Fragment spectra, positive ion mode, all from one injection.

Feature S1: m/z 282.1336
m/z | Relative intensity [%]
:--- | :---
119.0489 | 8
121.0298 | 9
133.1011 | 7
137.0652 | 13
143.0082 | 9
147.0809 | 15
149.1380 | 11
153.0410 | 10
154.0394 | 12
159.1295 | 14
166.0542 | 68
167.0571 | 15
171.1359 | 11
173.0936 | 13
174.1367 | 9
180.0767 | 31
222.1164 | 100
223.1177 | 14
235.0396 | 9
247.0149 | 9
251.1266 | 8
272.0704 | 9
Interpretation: By mass alone: 149.1380 C5H17N4O+, 133.1011 C10H13+. No formula scored well. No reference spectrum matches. Retention 262 s.

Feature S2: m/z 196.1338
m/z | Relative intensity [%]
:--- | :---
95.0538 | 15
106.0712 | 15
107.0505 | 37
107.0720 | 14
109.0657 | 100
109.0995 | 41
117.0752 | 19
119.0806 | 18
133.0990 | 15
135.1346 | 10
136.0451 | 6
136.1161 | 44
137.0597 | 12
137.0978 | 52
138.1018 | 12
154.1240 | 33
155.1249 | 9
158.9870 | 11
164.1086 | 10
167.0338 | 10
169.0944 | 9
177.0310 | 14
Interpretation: The ion is C11H18NO2+. A better scan would help confirm this. Much of the strong signal is not assigned to this ion. Retention 182 s.

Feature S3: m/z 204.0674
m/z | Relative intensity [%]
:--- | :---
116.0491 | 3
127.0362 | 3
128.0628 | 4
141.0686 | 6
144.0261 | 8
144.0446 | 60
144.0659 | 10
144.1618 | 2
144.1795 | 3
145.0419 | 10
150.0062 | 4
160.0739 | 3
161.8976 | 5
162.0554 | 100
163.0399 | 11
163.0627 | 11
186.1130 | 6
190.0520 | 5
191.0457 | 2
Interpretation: Ranked ion formulas (unconfirmed): C8H11FNO4+ 0.98. If right, neutral C8H10FNO4, [M+H]+. Assuming C8H11FNO4+: peaks explained: 190.0520 C7H9FNO4+, 163.0399 C6H8FO4+, 162.0554 C6H9FNO3+, 144.0659 C6H10NO3+, 144.0446 C6H7FNO2+. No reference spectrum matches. Retention 172 s.

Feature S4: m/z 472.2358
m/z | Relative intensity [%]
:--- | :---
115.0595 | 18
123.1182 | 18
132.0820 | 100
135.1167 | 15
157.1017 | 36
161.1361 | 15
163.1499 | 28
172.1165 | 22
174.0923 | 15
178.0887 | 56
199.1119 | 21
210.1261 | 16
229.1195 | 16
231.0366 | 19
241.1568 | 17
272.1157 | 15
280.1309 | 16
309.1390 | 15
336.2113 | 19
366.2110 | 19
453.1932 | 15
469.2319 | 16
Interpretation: By mass alone: 157.1017 C12H13+, 135.1167 C10H15+. No formula scored well. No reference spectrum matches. Retention 248 s.

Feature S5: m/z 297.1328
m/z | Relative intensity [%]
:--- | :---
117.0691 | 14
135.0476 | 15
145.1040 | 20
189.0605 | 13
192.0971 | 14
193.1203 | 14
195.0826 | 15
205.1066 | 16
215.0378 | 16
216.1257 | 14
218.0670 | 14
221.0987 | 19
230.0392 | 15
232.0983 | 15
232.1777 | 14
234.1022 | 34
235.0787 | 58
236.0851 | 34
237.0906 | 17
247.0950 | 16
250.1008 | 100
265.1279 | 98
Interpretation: Mass differences fit C6H12O6 to 117.0691. No formula scored well. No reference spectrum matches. Retention 220 s.

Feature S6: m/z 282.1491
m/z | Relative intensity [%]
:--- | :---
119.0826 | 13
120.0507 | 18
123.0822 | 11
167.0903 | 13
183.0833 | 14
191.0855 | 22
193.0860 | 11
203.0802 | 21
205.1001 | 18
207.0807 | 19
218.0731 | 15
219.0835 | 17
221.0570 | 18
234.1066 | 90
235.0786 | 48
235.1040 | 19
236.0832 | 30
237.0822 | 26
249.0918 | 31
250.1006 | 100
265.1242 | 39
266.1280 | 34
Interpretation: The ion is C18H20NO2+. Much of the strong signal is not assigned to this ion. Retention 218 s.

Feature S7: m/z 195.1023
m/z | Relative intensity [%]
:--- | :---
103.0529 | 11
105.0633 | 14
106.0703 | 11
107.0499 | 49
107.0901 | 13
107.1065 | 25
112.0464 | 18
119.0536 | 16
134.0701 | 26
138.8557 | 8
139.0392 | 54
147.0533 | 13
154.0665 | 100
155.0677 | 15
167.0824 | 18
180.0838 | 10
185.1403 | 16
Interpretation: C11H15O3+; most likely C11H14O3 as [M+H]+. No structure assigned. Much of the strong signal is not assigned to this ion. Retention 263 s.

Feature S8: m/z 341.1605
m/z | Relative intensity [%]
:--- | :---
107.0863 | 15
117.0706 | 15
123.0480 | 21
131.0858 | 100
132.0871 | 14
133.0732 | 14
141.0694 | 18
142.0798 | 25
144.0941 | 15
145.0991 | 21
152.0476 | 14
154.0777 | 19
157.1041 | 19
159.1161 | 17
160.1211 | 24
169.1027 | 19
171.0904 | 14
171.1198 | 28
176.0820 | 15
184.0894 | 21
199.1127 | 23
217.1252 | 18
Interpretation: By mass alone: 141.0694 C11H9+, 131.0858 C10H11+, 117.0706 C9H9+, 107.0863 C8H11+. No formula scored well. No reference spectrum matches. Retention 195 s.

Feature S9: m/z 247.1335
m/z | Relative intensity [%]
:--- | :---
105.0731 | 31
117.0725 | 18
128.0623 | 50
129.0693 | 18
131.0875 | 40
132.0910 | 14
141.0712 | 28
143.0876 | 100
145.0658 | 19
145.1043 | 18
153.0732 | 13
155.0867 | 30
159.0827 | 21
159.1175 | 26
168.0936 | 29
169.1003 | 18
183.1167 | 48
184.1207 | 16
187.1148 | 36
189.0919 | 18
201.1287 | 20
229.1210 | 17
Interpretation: The ion is C15H19O3+. Another ion of the same compound would help confirm this. Much of the strong signal is not assigned to this ion. Retention 272 s.

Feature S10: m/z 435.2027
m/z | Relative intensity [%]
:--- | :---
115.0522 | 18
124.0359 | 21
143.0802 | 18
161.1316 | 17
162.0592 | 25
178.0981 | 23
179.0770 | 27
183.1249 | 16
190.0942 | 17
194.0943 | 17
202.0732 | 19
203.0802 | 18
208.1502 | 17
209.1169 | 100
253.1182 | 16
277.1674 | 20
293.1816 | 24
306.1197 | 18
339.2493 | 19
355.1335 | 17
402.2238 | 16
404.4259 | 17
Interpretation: No formula scored well. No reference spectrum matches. Retention 244 s.

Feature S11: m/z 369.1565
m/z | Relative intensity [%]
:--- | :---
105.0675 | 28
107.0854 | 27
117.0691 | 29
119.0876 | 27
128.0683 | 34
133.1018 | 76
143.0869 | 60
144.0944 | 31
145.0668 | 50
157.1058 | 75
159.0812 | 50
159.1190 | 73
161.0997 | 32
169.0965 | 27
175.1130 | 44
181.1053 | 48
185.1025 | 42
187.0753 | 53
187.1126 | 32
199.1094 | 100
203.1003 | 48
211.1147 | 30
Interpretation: By mass alone: 133.1018 C10H13+, 107.0854 C8H11+. No formula scored well. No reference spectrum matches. Retention 237 s.

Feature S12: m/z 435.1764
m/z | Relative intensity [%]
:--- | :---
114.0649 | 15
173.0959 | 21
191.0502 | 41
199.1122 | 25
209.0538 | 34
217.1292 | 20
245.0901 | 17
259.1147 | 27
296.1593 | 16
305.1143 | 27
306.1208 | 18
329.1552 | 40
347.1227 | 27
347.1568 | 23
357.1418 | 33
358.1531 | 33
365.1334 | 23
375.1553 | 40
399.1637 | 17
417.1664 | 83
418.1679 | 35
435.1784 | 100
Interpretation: Mass differences fit H2O to 417.1664, C2H4O2 to 375.1553. By mass alone: 114.0649 C4H8N3O+. No formula scored well. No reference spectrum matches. Retention 177 s.

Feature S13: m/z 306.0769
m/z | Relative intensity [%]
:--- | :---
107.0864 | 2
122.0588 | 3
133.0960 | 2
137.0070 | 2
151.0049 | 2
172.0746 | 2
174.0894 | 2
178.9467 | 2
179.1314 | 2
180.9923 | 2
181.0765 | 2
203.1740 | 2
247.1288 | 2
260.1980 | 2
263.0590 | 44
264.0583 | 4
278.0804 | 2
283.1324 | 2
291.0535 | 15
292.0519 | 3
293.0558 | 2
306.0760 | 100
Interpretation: Ranked ion formulas (unconfirmed): C12H18Cl2N3O2+ 0.09. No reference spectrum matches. Retention 239 s.

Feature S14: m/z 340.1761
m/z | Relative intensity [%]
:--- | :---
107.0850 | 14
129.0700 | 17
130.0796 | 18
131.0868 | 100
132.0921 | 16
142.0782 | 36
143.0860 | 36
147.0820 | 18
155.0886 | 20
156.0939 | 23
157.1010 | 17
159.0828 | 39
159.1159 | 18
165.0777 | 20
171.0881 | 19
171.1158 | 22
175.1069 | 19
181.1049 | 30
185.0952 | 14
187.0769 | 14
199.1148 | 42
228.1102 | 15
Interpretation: C17H26NO6+; most likely C17H22O6 as [M+NH4]+. No structure assigned. Retention 223 s.

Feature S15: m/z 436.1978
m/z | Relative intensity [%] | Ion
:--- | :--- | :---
142.0772 | 16 | 
143.0203 | 16 | 
143.0860 | 27 | C11H11+
157.1045 | 20 | 
168.0886 | 36 | 
171.1193 | 15 | 
173.1306 | 19 | C13H17+
183.1145 | 62 | 
184.1187 | 20 | 
185.0993 | 15 | 
185.1332 | 31 | C14H17+
189.1222 | 22 | 
199.0160 | 15 | 
199.1149 | 18 | 
201.1272 | 100 | C14H17O+
209.1171 | 29 | C12H17O3+
210.1272 | 15 | C15H16N+
211.1163 | 15 | C8H19O6+
217.1210 | 27 | C14H17O2+
219.1231 | 15 | C10H19O5+
229.1229 | 70 | C15H17O2+
267.9751 | 18 | 
Interpretation: Best ion formula, uncertain: C22H30NO8+. (p = 0.59). Retention 245 s.

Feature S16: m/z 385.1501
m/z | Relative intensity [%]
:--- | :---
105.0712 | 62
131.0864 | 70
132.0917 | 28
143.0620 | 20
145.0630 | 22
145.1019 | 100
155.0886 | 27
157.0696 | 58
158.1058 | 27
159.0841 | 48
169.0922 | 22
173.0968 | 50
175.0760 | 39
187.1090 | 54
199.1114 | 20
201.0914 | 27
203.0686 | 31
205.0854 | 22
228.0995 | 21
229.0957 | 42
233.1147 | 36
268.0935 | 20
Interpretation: Mass differences fit C6H12O6 to 205.0854. By mass alone: 145.1019 C11H13+, 131.0864 C10H11+. No formula scored well. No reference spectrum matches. Retention 194 s.

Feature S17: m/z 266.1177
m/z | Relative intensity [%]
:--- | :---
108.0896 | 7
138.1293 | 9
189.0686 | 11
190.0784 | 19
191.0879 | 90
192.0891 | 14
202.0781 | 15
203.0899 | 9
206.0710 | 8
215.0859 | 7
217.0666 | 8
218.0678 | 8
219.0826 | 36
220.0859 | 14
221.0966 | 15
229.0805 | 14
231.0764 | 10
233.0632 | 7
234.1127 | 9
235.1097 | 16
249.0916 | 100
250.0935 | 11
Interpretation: The ion is C17H16NO2+. Retention 218 s.

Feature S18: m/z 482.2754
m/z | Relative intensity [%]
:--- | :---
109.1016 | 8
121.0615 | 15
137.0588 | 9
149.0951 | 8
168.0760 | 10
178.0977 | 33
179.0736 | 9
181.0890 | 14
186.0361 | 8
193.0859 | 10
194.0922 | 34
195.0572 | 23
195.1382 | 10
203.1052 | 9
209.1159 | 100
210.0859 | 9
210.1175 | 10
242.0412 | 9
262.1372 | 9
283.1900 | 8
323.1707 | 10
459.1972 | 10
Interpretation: By mass alone: 109.1016 C8H13+. No formula scored well. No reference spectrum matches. Retention 263 s.

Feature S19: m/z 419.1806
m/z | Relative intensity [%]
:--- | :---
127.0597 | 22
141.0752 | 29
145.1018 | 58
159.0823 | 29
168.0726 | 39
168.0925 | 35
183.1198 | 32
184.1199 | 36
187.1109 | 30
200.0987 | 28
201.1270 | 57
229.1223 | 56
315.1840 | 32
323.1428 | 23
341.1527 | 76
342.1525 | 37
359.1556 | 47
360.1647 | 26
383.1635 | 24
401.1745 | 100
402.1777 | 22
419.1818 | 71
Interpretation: By mass alone: 145.1018 C11H13+. No formula scored well. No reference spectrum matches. Retention 219 s.

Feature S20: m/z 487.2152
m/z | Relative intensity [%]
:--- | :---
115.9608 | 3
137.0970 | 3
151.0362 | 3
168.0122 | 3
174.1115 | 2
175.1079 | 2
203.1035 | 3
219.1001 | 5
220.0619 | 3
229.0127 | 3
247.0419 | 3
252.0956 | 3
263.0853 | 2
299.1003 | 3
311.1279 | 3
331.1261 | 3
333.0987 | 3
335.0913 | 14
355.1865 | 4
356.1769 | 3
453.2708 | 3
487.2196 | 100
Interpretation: By mass alone: 137.0970 C9H13O+. No formula scored well. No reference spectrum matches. Retention 194 s.

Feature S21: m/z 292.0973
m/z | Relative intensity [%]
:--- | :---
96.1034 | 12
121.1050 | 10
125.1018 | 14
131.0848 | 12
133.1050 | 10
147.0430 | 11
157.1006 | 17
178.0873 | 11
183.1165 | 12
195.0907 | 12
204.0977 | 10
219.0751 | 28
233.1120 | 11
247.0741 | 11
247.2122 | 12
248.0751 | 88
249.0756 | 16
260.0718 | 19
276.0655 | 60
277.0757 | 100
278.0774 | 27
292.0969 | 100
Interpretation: Best ion formula, uncertain: C18H14NO3+. Retention 248 s.

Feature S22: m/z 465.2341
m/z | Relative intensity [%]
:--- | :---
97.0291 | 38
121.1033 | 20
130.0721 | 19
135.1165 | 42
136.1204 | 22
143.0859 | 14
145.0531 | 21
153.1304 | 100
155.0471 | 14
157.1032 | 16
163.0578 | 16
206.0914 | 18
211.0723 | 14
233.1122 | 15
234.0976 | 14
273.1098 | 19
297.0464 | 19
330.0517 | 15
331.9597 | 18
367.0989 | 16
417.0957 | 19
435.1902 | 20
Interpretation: By mass alone: 143.0859 C11H11+, 135.1165 C10H15+, 97.0291 C5H5O2+. No formula scored well. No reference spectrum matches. Retention 195 s.

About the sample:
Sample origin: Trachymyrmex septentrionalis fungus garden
Mass spectrometer: maXis
Material: fungus garden
Method: C18 UHPLC, maXis Q-TOF ESI
Extract: DCM:MeOH 2:1
Data set: 20180213 NSF FGA metadata MassIVE
Keywords: Fungus-growing Ants, Trachymyrmex septentrionalis
